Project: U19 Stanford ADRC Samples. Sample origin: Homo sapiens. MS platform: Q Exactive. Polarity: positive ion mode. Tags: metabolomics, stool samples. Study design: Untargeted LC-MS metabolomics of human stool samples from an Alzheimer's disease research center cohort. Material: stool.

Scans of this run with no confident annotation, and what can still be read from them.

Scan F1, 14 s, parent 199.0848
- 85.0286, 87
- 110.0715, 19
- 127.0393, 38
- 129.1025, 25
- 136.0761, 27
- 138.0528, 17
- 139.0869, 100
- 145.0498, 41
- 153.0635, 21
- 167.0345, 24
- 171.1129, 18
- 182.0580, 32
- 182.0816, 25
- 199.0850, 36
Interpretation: Precursor loses NH3 to 182.0580. By mass alone: 136.0761 C8H10NO+, 127.0393 C6H7O3+. Possible markers: 136.0761 (tyrosine immonium).

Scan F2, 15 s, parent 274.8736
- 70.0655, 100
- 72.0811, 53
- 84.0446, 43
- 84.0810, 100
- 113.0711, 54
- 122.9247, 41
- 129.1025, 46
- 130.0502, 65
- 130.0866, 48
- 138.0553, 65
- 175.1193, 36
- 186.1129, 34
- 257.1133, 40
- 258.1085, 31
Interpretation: By mass alone: 72.0811 C4H10N+, 70.0655 C4H8N+. Possible markers: 70.0655 (proline immonium).

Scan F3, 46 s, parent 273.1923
- 70.0655, 30 C4H8N+
- 72.0811, 32 C4H10N+
- 84.0809, 38 C5H10N+
- 86.0966, 29 C5H12N+
- 115.0869, 27 C5H11N2O+
- 116.0708, 66 C5H10NO2+
- 130.0867, 19 C6H12NO2+
- 143.1183, 29 C7H15N2O+
- 171.0768, 22 C7H11N2O3+
- 184.1084, 23 C8H14N3O2+ (loss of C4H11NO)
- 185.1290, 31 C9H17N2O2+ (loss of C3H8N2O)
- 186.1129, 38 C9H16NO3+ (loss of C3H9N3)
- 259.0842, 22
- 273.1929, 100 precursor
Interpretation: Ion C12H25N4O3+, likely [M+H]+ of C12H24N4O3; structure open. Confidence 0.77.
Candidates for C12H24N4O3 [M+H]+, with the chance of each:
- CCCC(=O)NC(CCCNC(=NC)NC)C(=O)O, p=0.48
- other, p=0.52

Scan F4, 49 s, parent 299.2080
- 70.0655, 4
- 84.0809, 2
- 89.0598, 2
- 112.0759, 2
- 125.0712, 2
- 167.1183, 3
- 194.1293, 13 C10H16N3O+
- 195.1134, 89 C10H15N2O2+
- 196.1167, 9
- 212.1397, 13 C10H18N3O2+ (loss of C4H9NO)
- 236.1393, 3
- 254.1501, 100 C12H20N3O3+ (loss of C2H7N)
- 255.1538, 13
- 280.1662, 2
Interpretation: Tentative composition C14H27N4O3+. Confidence 0.70.

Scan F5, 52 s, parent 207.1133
- 84.9598, 9
- 87.0442, 4
- 122.0968, 9 C8H12N+ (loss of C3H3NO2)
- 125.9865, 3
- 143.9974, 3
- 146.0603, 31 C9H8NO+ (loss of C2H7NO)
- 148.1120, 3
- 162.0551, 100 C9H8NO2+ (loss of C2H7N)
- 162.0915, 4 C10H12NO+ (loss of CH3NO)
- 163.0583, 4
- 179.1181, 3
- 190.0503, 7
- 190.0865, 3
- 207.1131, 84 precursor
Interpretation: Tentative composition C11H15N2O2+. Confidence 0.68.

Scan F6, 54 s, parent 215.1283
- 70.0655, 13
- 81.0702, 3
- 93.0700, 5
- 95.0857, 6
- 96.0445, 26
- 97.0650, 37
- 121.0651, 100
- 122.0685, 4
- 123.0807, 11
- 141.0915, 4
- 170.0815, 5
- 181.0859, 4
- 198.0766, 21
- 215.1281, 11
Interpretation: By mass alone: 123.0807 C8H11O+, 97.0650 C6H9O+, 95.0857 C7H11+, 93.0700 C7H9+, 70.0655 C4H8N+.

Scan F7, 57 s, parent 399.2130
- 70.0655, 100 C4H8N+
- 72.0811, 10 C4H10N+
- 149.0600, 9 C9H9O2+
- 150.0915, 11 C9H12NO+
- 184.0738, 7
- 218.1179, 15 C13H16NO2+
- 220.1335, 19 C13H18NO2+
- 237.1600, 6 C13H21N2O2+
- 315.1705, 76 C18H23N2O3+ (loss of CH8O4)
- 316.1739, 17
- 345.1808, 8 C19H25N2O4+ (loss of 3 H2O)
- 363.1921, 7 C19H27N2O5+ (loss of 2 H2O)
- 381.2024, 13 C19H29N2O6+ (loss of H2O)
- 399.2132, 17 precursor
Interpretation: Tentative composition C19H31N2O7+. Confidence 0.54.

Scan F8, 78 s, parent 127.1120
- 55.0547, 7 C4H7+ (loss of C4H8O)
- 57.0340, 100 C3H5O+ (loss of C5H10)
- 67.0546, 41 C5H7+ (loss of C3H8O)
- 69.0702, 27 C5H9+ (loss of C3H6O)
- 71.0495, 9 C4H7O+ (loss of C4H8)
- 81.0701, 16 C6H9+ (loss of C2H6O)
- 82.0653, 15
- 84.9599, 17
- 100.0244, 20
- 105.0034, 11
- 108.0445, 16
- 109.0286, 11
- 109.1013, 58 C8H13+ (loss of H2O)
- 127.1120, 23 precursor
Interpretation: Ion C8H15O+, likely [M+H]+ of C8H14O; structure open. Confidence 0.75.
Candidates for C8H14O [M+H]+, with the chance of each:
- octenal, CCCCCC=CC=O, p=0.08
- Oct-1-en-3-one, C=CC(=O)CCCCC, p=0.05
- 2-ethyl-2-hexenal, CCCC=C(C=O)CC, p=0.04
- other, p=0.83

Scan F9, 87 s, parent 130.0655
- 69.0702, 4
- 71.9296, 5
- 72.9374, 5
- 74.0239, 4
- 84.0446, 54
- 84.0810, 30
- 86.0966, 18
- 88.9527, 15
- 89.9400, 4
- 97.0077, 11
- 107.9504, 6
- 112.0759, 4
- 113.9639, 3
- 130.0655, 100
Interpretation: Tentative composition C9H8N+. May be an in-source fragment. Much of the strong signal is not assigned to this ion.

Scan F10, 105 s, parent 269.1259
- 66.9807, 1
- 90.0227, 1
- 99.0441, 1
- 100.0758, 3
- 137.0599, 1
- 182.0580, 78 C10H9NNaO+ (loss of C4H9NO)
- 183.0613, 7
- 192.0368, 1
- 195.0664, 1
- 210.0528, 100 C11H9NNaO2+ (loss of C3H9N)
- 211.0562, 14
- 230.1305, 1
- 235.0966, 1
- 269.1254, 36 precursor
Interpretation: [M+Na]+ of C14H18N2O2, probably Hypaphorine, C[N+](C)(C)C(Cc1c[nH]c2ccccc12)C(=O)O. Confidence 0.81.
Candidates, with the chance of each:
- Hypaphorine, C[N+](C)(C)C(Cc1c[nH]c2ccccc12)C(=O)O as [M+Na]+, p=0.81
- 3-(1H-indol-3-yl)-2-(propylamino)propanoic acid, CCCNC(Cc1c[nH]c2ccccc12)C(=O)O as [M+Na]+, p=0.07
- other, p=0.12

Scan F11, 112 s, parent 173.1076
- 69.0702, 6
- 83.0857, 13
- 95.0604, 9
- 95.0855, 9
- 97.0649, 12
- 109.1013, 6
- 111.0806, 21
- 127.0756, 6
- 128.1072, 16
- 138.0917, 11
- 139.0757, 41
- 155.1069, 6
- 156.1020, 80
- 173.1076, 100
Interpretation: Tentative composition C11H13N2+. Much of the strong signal is not assigned to this ion.

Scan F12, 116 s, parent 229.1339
- 70.0656, 4
- 79.0546, 6 C6H7+
- 86.0967, 4 C5H12N+
- 95.0492, 7 C6H7O+
- 105.0701, 100 C8H9+
- 106.0734, 8
- 109.0652, 4
- 116.0711, 5
- 123.0445, 5
- 153.0915, 4
- 165.0915, 4
- 167.0705, 9
- 193.0868, 5
- 229.1338, 41 precursor
Interpretation: Ion C14H17N2O+, likely [M+H]+ of C14H16N2O; structure open. Confidence 0.83.

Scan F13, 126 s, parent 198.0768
- 93.0700, 58 C7H9+
- 95.0492, 42 C6H7O+
- 97.0649, 35 C6H9O+
- 107.0857, 27 C8H11+ (loss of CHNO4)
- 111.0807, 100 C7H11O+ (loss of C2HNO3)
- 121.0649, 26 C8H9O+ (loss of CH3NO3)
- 123.0806, 24 C8H11O+ (loss of CHNO3)
- 128.9512, 24
- 135.0808, 57
- 139.0757, 84 C8H11O2+ (loss of CHNO2)
- 141.0551, 53 C7H9O3+ (loss of C2H3NO)
- 153.0912, 44
- 163.0756, 26
- 181.0863, 58
Interpretation: Tentative composition C9H12NO4+. Confidence 0.86.

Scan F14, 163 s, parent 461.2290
- 70.0655, 33 C4H8N+
- 72.0811, 100 C4H10N+
- 86.0966, 18 C5H12N+
- 89.0599, 15
- 91.8927, 9
- 103.0391, 27 C4H7O3+
- 137.0602, 23 C8H9O2+
- 285.1123, 13 C17H17O4+
- 327.1231, 13 C19H19O5+
- 398.1956, 12 C23H28NO5+ (loss of CH5NO2)
- 415.2221, 12 C23H31N2O5+ (loss of CH2O2)
- 426.1907, 8 C24H28NO6+ (loss of H2O + NH3)
- 443.2186, 12 C24H31N2O6+ (loss of H2O)
- 461.2285, 50 precursor
Interpretation: Tentative composition C24H33N2O7+. Confidence 0.83.

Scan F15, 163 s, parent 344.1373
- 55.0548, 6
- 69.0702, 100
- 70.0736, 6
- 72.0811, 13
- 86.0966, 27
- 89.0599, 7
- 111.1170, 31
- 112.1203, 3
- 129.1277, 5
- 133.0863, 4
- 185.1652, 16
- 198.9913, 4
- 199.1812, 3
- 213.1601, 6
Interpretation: Tentative formulas, best first: C12H26NO8S+, score 0.15. By mass alone: 111.1170 C8H15+, 89.0599 C4H9O2+, 86.0966 C5H12N+, 72.0811 C4H10N+, 69.0702 C5H9+, 55.0548 C4H7+. Possible markers: 86.0966 (leucine or isoleucine immonium).

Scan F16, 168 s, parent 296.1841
- 59.0497, 25 C3H7O+
- 73.0288, 25 C3H5O2+
- 89.0598, 88
- 99.0442, 86 C5H7O2+
- 111.0806, 22 C7H11O+
- 125.0600, 23 C7H9O2+
- 133.0863, 35
- 181.0865, 37
- 209.1176, 27 C12H17O3+ (loss of C2H10NNaO)
- 250.1441, 25
- 257.0901, 49
- 260.1288, 35
- 278.1386, 100
- 279.1394, 22
Interpretation: Tentative composition C14H27NNaO4+. Another ion of the same compound would help confirm this. Confidence 0.76.

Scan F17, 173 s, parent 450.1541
- 72.0811, 7 C4H10N+
- 107.0857, 10 C8H11+
- 125.0965, 19 C8H13O+
- 137.0601, 12 C8H9O2+
- 151.0392, 22 C8H7O3+
- 180.1022, 27 C10H14NO2+
- 224.0707, 9 C14H10NO2+
- 237.0910, 8 C16H13O2+
- 256.0971, 10 C15H14NO3+
- 265.0865, 14 C17H13O3+
- 282.1127, 8 C17H16NO3+
- 406.1650, 23 C24H24NO5+ (loss of CO2)
- 432.1444, 20 C25H22NO6+ (loss of H2O)
- 450.1550, 100 precursor
Interpretation: Ion C25H24NO7+, likely [M+H]+ of C25H23NO7; structure open. Confidence 0.89.

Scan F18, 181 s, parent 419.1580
- 70.0655, 3
- 86.0964, 3
- 99.0441, 4
- 109.0649, 3
- 133.0651, 3
- 151.0391, 3
- 166.1230, 4
- 180.1025, 8 C10H14NO2+
- 212.0684, 9 C11H11NNaO2+
- 234.1491, 5 C14H20NO2+
- 257.0898, 100 C12H14N2NaO3+
- 258.0934, 17
- 373.1526, 3
- 419.1581, 87 precursor
Interpretation: Likely Benazeprilat, O=C(O)CN1C(=O)C(NC(CCc2ccccc2)C(=O)O)CCc2ccccc21 or a close isomer (C22H24N2O5, [M+Na]+). Likely class: Carboxylic acids and derivatives. Confidence 0.83.
Candidates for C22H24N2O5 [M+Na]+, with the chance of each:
- Benazeprilat, O=C(O)CN1C(=O)C(NC(CCc2ccccc2)C(=O)O)CCc2ccccc21, p=0.83
- other, p=0.17

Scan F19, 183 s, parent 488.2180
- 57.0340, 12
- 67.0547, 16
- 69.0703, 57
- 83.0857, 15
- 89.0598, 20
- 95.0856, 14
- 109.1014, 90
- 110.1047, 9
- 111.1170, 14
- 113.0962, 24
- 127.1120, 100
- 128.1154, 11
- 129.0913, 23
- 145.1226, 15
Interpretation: Tentative formulas, best first: C28H30N3O5+, score 0.18. By mass alone: 145.1226 C8H17O2+, 129.0913 C7H13O2+, 127.1120 C8H15O+, 113.0962 C7H13O+, 111.1170 C8H15+, 109.1014 C8H13+, 95.0856 C7H11+, 89.0598 C4H9O2+, 83.0857 C6H11+, 69.0703 C5H9+, 67.0547 C5H7+, 57.0340 C3H5O+. Possible markers: 89.0598 (polyethylene glycol unit).

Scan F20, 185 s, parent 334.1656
- 89.0599, 33
- 107.0493, 34 C7H7O+
- 130.0656, 51
- 131.0688, 38
- 133.0651, 61 C9H9O+
- 169.1013, 25 C13H13+
- 174.0918, 28 C11H12NO+
- 175.0952, 40
- 187.0760, 26 C12H11O2+
- 187.1123, 29 C13H15O+
- 192.1217, 27
- 195.1173, 21 C15H15+
- 210.1131, 38 C11H16NO3+
- 281.1175, 100 C18H17O3+ (loss of 2 H2O + NH3)
Interpretation: Tentative composition C18H24NO5+. Confidence 0.87.

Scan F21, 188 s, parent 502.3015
- 109.1014, 69 C8H13+
- 125.0964, 27 C8H13O+
- 127.1120, 100 C8H15O+
- 143.1069, 33 C8H15O2+
- 145.1015, 28 C11H13+
- 169.1014, 25 C13H13+
- 187.1122, 44 C13H15O+
- 227.1432, 44 C16H19O+
- 237.1273, 24 C17H17O+
- 255.1380, 26 C17H19O2+
- 279.1384, 23
- 297.1487, 45
- 315.1592, 25
- 333.1698, 34
Interpretation: Ion C25H44NO9+, likely [M+NH4]+ of C25H40O9; structure open. Confidence 0.88.

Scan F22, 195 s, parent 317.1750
- 95.0855, 29 C7H11+
- 97.0649, 36 C6H9O+
- 99.0441, 29 C5H7O2+
- 101.0598, 30 C5H9O2+
- 148.0759, 71
- 166.0864, 100
- 194.0814, 36
- 194.1183, 35
- 205.1226, 46 C13H17O2+
- 213.1277, 43 C15H17O+
- 215.1437, 33 C15H19O+
- 223.1327, 56 C13H19O3+ (loss of C6H6O)
- 241.1433, 64 C13H21O4+ (loss of C6H4)
- 273.1597, 43
Interpretation: Tentative composition C19H25O4+. Confidence 0.82.

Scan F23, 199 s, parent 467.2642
- 69.0703, 32 C5H9+
- 95.0857, 27 C7H11+
- 109.1014, 44 C8H13+
- 110.0715, 34
- 113.0963, 35 C7H13O+
- 125.0964, 16 C8H13O+
- 127.1121, 100 C8H15O+
- 156.0770, 26
- 171.0807, 23 C12H11O+
- 173.0966, 14 C12H13O+
- 185.0965, 54 C13H13O+
- 211.1122, 31 C15H15O+
- 237.1275, 37 C17H17O+
- 279.1383, 17
Interpretation: Ion C25H39O8+, likely [M+H]+ of C25H38O8; structure open. This scan alone may not settle the call. Confidence 0.84.

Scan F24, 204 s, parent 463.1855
- 69.0702, 8 C5H9+
- 89.0599, 5
- 99.0442, 5 C5H7O2+
- 100.0757, 5 C5H10NO+
- 137.0577, 40 C6H10NaO2+
- 180.1023, 8 C10H14NO2+
- 202.9627, 5
- 220.9727, 5
- 237.0734, 12 C10H14NaO5+
- 249.1098, 10 C12H18NaO4+
- 250.1132, 7
- 251.1264, 6 C12H20NaO4+
- 317.0308, 5
- 463.1842, 100 precursor
Interpretation: [M+Na]+ of C24H28N2O6, probably Diferuloyl putrescine, COc1cc(C=CC(=O)NCCCCNC(=O)C=Cc2ccc(O)c(OC)c2)ccc1O. Likely class: Cinnamic acids and derivatives. Another ion of the same compound would help confirm this. Confidence 0.89.

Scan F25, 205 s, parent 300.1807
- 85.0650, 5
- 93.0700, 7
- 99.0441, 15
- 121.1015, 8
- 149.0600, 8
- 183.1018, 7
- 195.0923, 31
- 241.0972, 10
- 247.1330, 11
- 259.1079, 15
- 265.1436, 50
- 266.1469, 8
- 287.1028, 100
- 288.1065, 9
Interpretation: Ion C15H26NO5+, likely [M+NH4]+ of C15H22O5; structure open. Much of the strong signal is not assigned to this ion.

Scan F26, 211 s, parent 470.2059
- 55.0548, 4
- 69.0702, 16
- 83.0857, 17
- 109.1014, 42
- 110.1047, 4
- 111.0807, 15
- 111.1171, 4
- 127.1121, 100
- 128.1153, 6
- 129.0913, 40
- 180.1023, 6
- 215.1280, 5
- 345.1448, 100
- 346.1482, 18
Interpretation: Tentative formulas, best first: C19H36NO10S+, score 0.27. By mass alone: 129.0913 C7H13O2+, 127.1121 C8H15O+, 111.0807 C7H11O+, 109.1014 C8H13+, 83.0857 C6H11+, 69.0702 C5H9+.

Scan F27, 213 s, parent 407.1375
- 69.0703, 17 C5H9+
- 97.1015, 15 C7H13+
- 111.0443, 15 C6H7O2+
- 125.0965, 25 C8H13O+
- 220.0972, 20 C12H14NO3+
- 227.1284, 43 C12H19O4+
- 245.1389, 37 C12H21O5+
- 286.0269, 100
- 287.0300, 15
- 288.0230, 22
- 318.0532, 50 C16H13ClNO4+ (loss of C4H11NO)
- 346.0842, 20 C18H17ClNO4+ (loss of C2H7NO)
- 373.1869, 19
- 407.1384, 26 precursor
Interpretation: Tentative composition C20H24ClN2O5+. Confidence 0.89.

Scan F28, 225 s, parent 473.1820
- 55.0548, 4 C4H7+
- 69.0703, 100 C5H9+
- 70.0736, 9
- 109.1014, 39 C8H13+
- 111.1171, 32 C8H15+
- 127.1121, 70 C8H15O+
- 128.1153, 11
- 129.1277, 4 C8H17O+
- 167.1044, 14 C8H16NaO2+
- 249.1100, 47 C12H18NaO4+
- 250.1130, 6
- 329.0662, 11 C12H18NaO7S+
- 341.1732, 7
- 347.0772, 7 C12H20NaO8S+
Interpretation: Ion C20H34NaO9S+, likely [M+Na]+ of C20H34O9S; structure open. Confidence 0.78.

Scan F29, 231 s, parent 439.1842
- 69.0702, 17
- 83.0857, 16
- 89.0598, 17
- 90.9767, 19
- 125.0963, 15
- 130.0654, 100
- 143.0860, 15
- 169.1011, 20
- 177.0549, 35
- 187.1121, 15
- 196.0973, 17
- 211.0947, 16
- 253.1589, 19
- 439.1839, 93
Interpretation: By mass alone: 169.1011 C13H13+, 143.0860 C11H11+, 130.0654 C9H8N+, 125.0963 C8H13O+, 89.0598 C4H9O2+, 83.0857 C6H11+, 69.0702 C5H9+. Possible markers: 130.0654 (indole methylene), 89.0598 (polyethylene glycol unit).
